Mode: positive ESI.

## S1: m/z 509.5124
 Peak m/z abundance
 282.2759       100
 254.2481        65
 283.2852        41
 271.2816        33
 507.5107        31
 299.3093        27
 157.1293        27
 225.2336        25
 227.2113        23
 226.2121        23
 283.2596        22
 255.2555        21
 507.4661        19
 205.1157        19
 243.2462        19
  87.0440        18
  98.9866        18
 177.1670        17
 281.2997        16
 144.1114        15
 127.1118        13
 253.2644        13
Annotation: Low-mass fragments fit 127.1118 C8H15O+, 87.0440 C4H7O2+. No confident formula. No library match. Retention 9.7 min.

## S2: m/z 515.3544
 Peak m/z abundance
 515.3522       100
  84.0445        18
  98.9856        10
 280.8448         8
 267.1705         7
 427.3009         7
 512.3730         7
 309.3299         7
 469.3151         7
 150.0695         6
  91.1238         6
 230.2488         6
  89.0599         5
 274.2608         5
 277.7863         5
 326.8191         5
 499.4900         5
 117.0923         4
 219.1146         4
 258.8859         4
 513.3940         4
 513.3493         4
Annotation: Low-mass fragments fit 89.0599 C4H9O2+, 84.0445 C4H6NO+. Often a marker: 89.0599 (polyethylene glycol unit), 84.0445 (glutamate or glutamine fragment); isomers are possible. No confident formula. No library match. Retention 9.7 min.

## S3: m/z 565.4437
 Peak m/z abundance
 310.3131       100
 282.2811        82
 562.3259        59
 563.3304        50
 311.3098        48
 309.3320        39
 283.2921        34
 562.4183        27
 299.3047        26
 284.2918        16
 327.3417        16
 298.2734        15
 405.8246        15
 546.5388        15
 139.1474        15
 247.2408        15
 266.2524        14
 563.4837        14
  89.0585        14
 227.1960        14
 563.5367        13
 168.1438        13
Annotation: Low-mass fragments fit 139.1474 C10H19+, 89.0585 C4H9O2+. No confident formula. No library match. Retention 9.7 min.

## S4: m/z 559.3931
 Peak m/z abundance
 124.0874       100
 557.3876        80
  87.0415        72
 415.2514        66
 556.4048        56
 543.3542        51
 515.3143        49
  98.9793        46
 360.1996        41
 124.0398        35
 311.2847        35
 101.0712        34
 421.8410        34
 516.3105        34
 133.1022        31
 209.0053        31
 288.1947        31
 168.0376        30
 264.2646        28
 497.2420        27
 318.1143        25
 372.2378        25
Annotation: Low-mass fragments fit 124.0398 C6H6NO2+, 101.0712 C4H9N2O+. No confident formula. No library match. Retention 9.9 min.

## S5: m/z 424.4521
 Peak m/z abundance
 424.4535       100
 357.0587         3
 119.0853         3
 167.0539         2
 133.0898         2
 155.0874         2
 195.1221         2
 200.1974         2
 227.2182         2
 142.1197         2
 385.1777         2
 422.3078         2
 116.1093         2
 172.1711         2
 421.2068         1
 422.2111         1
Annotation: Ion formula probably C28H58NO+. This scan alone may not settle the call. Retention 9.9 min.

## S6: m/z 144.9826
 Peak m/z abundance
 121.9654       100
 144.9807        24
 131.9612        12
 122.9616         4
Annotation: Likely inorganic or metal-containing ion. Estimated probability 0.80. Retention 9.9 min.

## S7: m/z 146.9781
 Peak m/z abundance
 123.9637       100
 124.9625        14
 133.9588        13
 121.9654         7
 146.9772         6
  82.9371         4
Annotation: Likely inorganic or metal-containing ion. Estimated probability 0.80. Retention 9.9 min.

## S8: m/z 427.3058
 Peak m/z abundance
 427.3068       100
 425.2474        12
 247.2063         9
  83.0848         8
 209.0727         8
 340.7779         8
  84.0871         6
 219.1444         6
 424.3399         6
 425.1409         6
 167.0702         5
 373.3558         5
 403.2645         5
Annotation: Ion formula probably C25H39N4O2+. This scan alone may not settle the call. Retention 10.0 min.

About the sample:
Species: Homo sapiens
MS platform: maXis
Study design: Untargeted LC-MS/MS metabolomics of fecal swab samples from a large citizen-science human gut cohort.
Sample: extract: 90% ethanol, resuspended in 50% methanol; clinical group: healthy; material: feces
Project: AmericanGut3K dataset
